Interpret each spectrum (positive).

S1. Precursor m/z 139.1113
strong (>30%): 84.960 83.049 [C5H7O+ (C4H8 lost)] 139.111 [C9H15O+ (precursor)] 93.070 [C7H9+ (C2H6O lost)] 121.101 [C9H13+ (H2O lost)] 69.070 [C5H9+ (C4H6O lost)]
medium (5-30%): 121.028 56.965 81.070 [C6H9+ (C3H6O lost)] 79.055 [C6H7+ (C3H8O lost)] 95.086 [C7H11+ (C2H4O lost)] 97.065 [C6H9O+ (C3H6 lost)] 68.997
weak (<5%): 67.055 [C5H7+ (C4H8O lost)] 102.971
Interpretation: Ion formula C9H15O+; adduct and structure open. RT 7.0 min.

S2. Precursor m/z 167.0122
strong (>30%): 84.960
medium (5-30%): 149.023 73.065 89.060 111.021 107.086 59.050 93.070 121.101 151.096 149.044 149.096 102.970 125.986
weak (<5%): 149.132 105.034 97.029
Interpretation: Small ions: 59.050 C3H7O+. RT 7.0 min.

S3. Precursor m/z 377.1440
strong (>30%): 243.087 377.144 [C17H21N4O6+ (precursor)]
medium (5-30%): 244.090 149.059 [C9H9O2+] 359.134 [C17H19N4O5+ (H2O lost)]
weak (<5%): 69.034 [C4H5O+] 86.097 [C5H12N+]
Interpretation: [M+H]+ of C17H20N4O6, probably Riboflavin, Cc1cc2nc3c(=O)[nH]c(=O)nc-3n(CC(O)C(O)C(O)CO)c2cc1C. Class: Pteridines and derivatives. RT 7.0 min.
Structure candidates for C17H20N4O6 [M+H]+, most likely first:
  Riboflavin, Cc1cc2nc3c(=O)[nH]c(=O)nc-3n(CC(O)C(O)C(O)CO)c2cc1C: 0.87
  something else: 0.13

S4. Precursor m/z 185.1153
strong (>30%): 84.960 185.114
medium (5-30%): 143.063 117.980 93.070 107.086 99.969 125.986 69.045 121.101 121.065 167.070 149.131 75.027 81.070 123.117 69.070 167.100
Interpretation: Mass differences fit CH2O2 + H2O to 121.101. Small ions: 123.117 C9H15+, 121.101 C9H13+. RT 7.0 min.

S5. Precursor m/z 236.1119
strong (>30%): 159.065 [C7H11O4+ (C2H7NO2 lost)] 101.060 [C5H9O2+]
medium (5-30%): 172.942 207.031 217.195 191.059 89.060 [C4H9O2+] 113.964 151.018 57.071 [C4H9+] 154.932 179.106 132.987 133.007 191.022 98.976 175.147 173.048
Interpretation: Tentatively triacetin, CC(=O)OCC(COC(C)=O)OC(C)=O (C9H14O6, [M+NH4]+). RT 7.0 min.
Structure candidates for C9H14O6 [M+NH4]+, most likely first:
  triacetin, CC(=O)OCC(COC(C)=O)OC(C)=O: 0.55
  1,1-diacetyloxypropan-2-yl acetate, CC(=O)OC(C)C(OC(C)=O)OC(C)=O: 0.07
  something else: 0.38

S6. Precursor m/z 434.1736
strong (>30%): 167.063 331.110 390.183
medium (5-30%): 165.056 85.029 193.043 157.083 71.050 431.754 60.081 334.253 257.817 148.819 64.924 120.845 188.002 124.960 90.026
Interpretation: Mass differences fit CO2 to 390.183. Small ions: 85.029 C4H5O2+, 71.050 C4H7O+, 60.081 C3H10N+. RT 7.0 min.

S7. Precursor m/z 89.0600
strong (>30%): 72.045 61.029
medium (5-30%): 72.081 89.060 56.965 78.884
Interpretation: Mass differences fit C2H4 to 61.029. Small ions: 61.029 C2H5O2+. RT 7.0 min.

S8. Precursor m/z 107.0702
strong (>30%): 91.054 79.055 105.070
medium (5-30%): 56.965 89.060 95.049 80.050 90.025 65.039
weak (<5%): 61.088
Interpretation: Ion formula C4H11O3+; adduct and structure open. A better scan would help confirm this. Much of the strong signal is not assigned to this ion. RT 7.0 min.

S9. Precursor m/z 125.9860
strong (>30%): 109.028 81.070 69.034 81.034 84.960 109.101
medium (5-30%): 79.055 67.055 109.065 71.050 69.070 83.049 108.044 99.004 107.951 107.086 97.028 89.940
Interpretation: Unknown. RT 7.0 min.

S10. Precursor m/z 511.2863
strong (>30%): 110.071 [C5H8N3+] 267.108 [C11H15N4O4+] 249.097
medium (5-30%): 251.150 [C12H19N4O2+] 223.155 [C11H19N4O+]
weak (<5%): 291.697 86.097 [C5H12N+] 401.996 388.953 70.065 [C4H8N+]
Interpretation: Best ion formula, uncertain: C23H39N6O7+. The call may need more than this one scan. RT 7.0 min.

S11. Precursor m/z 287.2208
strong (>30%): 119.085 [C9H11+] 111.117 [C8H15+] 69.070 [C5H9+] 135.080 [C9H11O+]
medium (5-30%): 107.049 [C7H7O+] 95.049 [C6H7O+] 233.153 98.985 167.069 113.060 [C6H9O2+] 272.221 113.964 281.740 160.976 224.967 125.000 121.101 [C9H13+] 113.927
Interpretation: [M+H]+ of C16H30O4, probably 2,2,4-Trimethyl-1,3-pentadienol diisobutyrate, CC(C)C(=O)OCC(C)(C)C(OC(=O)C(C)C)C(C)C. RT 7.1 min.
Structure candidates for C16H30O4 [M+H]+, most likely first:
  2,2,4-Trimethyl-1,3-pentadienol diisobutyrate, CC(C)C(=O)OCC(C)(C)C(OC(=O)C(C)C)C(C)C: 0.78
  something else: 0.22

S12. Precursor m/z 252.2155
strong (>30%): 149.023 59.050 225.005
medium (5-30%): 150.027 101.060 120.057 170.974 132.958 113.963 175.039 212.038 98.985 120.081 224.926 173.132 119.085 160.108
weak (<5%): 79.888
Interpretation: Unassigned. RT 7.1 min.

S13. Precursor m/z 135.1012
strong (>30%): 73.065 [C4H9O+ from *CCOCC]
medium (5-30%): 89.060 [C4H9O2+ (C2H6O lost)] 69.034 [C4H5O+ (C2H10O2 lost)] 57.034 [C3H5O+ (C3H10O2 lost)] 59.050 [C3H7O+ (C3H8O2 lost)]
weak (<5%): 73.029 [C3H5O2+ (C3H10O lost)]
Interpretation: [M+H]+ of C6H14O3, probably 2-(2-Ethoxyethoxy)ethanol, CCOCCOCCO. RT 7.1 min.
Structure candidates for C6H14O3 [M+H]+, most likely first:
  2-(2-Ethoxyethoxy)ethanol, CCOCCOCCO: 0.77
  something else: 0.23

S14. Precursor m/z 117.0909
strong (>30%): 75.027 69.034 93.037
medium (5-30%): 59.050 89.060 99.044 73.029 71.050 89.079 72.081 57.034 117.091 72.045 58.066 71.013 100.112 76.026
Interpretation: Ion C6H13O2+, likely [M+H]+ of C6H12O2; structure open. Much of the strong signal is not assigned to this ion. RT 7.1 min.

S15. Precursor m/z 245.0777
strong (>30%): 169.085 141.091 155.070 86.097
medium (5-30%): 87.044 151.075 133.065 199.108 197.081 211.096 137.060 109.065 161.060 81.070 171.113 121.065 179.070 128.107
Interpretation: Small ions: 141.091 C8H13O2+, 121.065 C8H9O+, 109.065 C7H9O+, 87.044 C4H7O2+, 86.097 C5H12N+, 81.070 C6H9+. Often a marker: 86.097 (leucine or isoleucine immonium); isomers are possible. RT 7.1 min.

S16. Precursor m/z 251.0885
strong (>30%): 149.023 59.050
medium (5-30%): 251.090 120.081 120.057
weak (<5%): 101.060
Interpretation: Small ions: 120.081 C8H10N+, 59.050 C3H7O+. RT 7.1 min.

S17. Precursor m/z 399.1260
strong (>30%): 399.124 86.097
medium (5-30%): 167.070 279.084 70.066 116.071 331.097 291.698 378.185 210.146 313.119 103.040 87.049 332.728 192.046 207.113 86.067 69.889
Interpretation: Small ions: 116.071 C5H10NO2+, 103.040 C4H7O3+, 86.097 C5H12N+, 70.066 C4H8N+. Often a marker: 86.097 (leucine or isoleucine immonium), 70.066 (proline immonium); isomers are possible. RT 7.2 min.

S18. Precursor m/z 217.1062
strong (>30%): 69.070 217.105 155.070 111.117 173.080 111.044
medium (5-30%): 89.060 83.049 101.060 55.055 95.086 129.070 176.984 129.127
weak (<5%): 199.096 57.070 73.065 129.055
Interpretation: Candidate ion formulas, none certain: C10H17O5+ (score 0.85, explains 92%). Top candidate: [M+H]+ of C10H16O5. Assuming C10H17O5+: main product ions: 199.096 C10H15O4+, 173.080 C8H13O4+, 155.070 C8H11O3+, 129.127 C8H17O+, 129.055 C6H9O3+, 111.117 C8H15+, 111.044 C6H7O2+, 101.060 C5H9O2+, 95.086 C7H11+, 89.060 C4H9O2+, 83.049 C5H7O+, 73.065 C4H9O+, 69.070 C5H9+, 57.070 C4H9+, 55.055 C4H7+. Mass differences fit C6H10O5 to 55.055. RT 7.2 min.

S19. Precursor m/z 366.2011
strong (>30%): 173.128 [C8H17N2O2+] 84.081 [C5H10N+] 86.097 [C5H12N+]
medium (5-30%): 207.112 [C11H15N2O2+] 120.081 [C8H10N+] 88.076 [C4H10NO+] 253.118 [C12H17N2O4+] 166.087 [C9H12NO2+] 236.092 [C12H14NO4+]
weak (<5%): 201.123 [C9H17N2O3+] 87.055 [C3H7N2O+]
Interpretation: Tentatively Ser-Leu-Phe, CC(C)CC(NC(=O)C(N)CO)C(=O)NC(Cc1ccccc1)C(=O)O or a related isomer (C18H27N3O5, [M+H]+). Class: Polypeptides. RT 7.2 min.
Structure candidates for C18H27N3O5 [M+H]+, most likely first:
  Ser-Leu-Phe, CC(C)CC(NC(=O)C(N)CO)C(=O)NC(Cc1ccccc1)C(=O)O: 0.26
  Ser-Ile-Phe, CCC(C)C(NC(=O)C(N)CO)C(=O)NC(Cc1ccccc1)C(=O)O: 0.07
  something else: 0.67

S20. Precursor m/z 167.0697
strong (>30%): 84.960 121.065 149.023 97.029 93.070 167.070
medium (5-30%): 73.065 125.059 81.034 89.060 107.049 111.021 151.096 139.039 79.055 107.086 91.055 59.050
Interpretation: Ion formula C9H11O3+; adduct and structure open. A better scan would help confirm this. RT 7.2 min.

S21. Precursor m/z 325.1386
strong (>30%): 191.081 [C10H11N2O2+ from *n1c(=O)c(=O)[nH]c2cc(C)c(C)cc21]
medium (5-30%): 307.127 [C15H19N2O5+ (H2O lost)] 133.101 [C10H13+] 71.050 [C4H7O+] 81.034 [C5H5O+] 151.111 [C10H15O+] 149.023 [C8H5O3+] 85.065 [C5H9O+] 69.034 [C4H5O+] 192.084 175.086 [C10H11N2O+] 169.122 [C10H17O2+]
weak (<5%): 99.044 [C5H7O2+]
Interpretation: [M+H]+ of C15H20N2O6, probably Quinoxalinedione + 2Methyl +, Cc1cc2[nH]c(=O)c(=O)n(CC(O)C(O)C(O)CO)c2cc1C. RT 7.2 min.
Structure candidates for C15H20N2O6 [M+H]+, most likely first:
  Quinoxalinedione + 2Methyl +, Cc1cc2[nH]c(=O)c(=O)n(CC(O)C(O)C(O)CO)c2cc1C: 0.81
  something else: 0.19

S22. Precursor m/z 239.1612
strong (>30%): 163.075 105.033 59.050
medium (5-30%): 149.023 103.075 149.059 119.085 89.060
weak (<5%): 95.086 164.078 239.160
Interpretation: Best ion formula, uncertain: C12H24NaO3+. This ion alone may not settle the call. RT 7.2 min.

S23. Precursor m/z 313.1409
strong (>30%): 91.055 149.023
medium (5-30%): 120.081 180.102 70.066
weak (<5%): 92.058
Interpretation: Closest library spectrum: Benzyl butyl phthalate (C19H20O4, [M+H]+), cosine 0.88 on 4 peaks; too weak to name it. Small ions: 120.081 C8H10N+, 91.055 C7H7+, 70.066 C4H8N+. Often a marker: 120.081 (phenylalanine immonium), 91.055 (benzyl or tropylium); isomers are possible. RT 7.2 min.

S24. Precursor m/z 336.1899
strong (>30%): 120.081 [C8H10N+] 177.103 [C10H13N2O+] 143.118 [C7H15N2O+]
medium (5-30%): 149.023 [C8H5O3+] 86.097 [C5H12N+] 193.085 [C11H13O3+] 75.056 [C2H7N2O+] 175.088 300.930 189.123 [C8H17N2O3+] 161.059 [C10H9O2+] 114.091 [C6H12NO+] 304.247 200.890
weak (<5%): 68.000
Interpretation: Best ion formula, uncertain: C17H26N3O4+. RT 7.2 min.
Structure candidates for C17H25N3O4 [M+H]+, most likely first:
  Gly-Leu-Phe, CC(C)CC(NC(=O)CN)C(=O)NC(Cc1ccccc1)C(=O)O: 0.16
  Leu-Gly-Phe, CC(C)CC(N)C(=O)NCC(=O)NC(Cc1ccccc1)C(=O)O: 0.06
  Gly-Phe-Leu, CC(C)CC(NC(=O)C(Cc1ccccc1)NC(=O)CN)C(=O)O: 0.04
  Phe-Gly-Ile, CCC(C)C(NC(=O)CNC(=O)C(N)Cc1ccccc1)C(=O)O: 0.04
  something else: 0.70

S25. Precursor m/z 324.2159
strong (>30%): 191.081 149.023 [C8H5O3+]
medium (5-30%): 133.101 [C10H13+] 307.128 151.111 [C10H15O+] 85.065 [C5H9O+] 71.050 [C4H7O+] 169.122 [C10H17O2+] 109.102 [C8H13+] 96.045 81.034 [C5H5O+]
weak (<5%): 57.071 [C4H9+] 69.034 [C4H5O+] 193.050 99.044 [C5H7O2+]
Interpretation: Best ion formula, uncertain: C18H30NO4+. RT 7.3 min.

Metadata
Organisms in the study include: Bacteria, Fungi
Mass spectrometer: Q Exactive Plus
Material: building material coupon swab
Setting: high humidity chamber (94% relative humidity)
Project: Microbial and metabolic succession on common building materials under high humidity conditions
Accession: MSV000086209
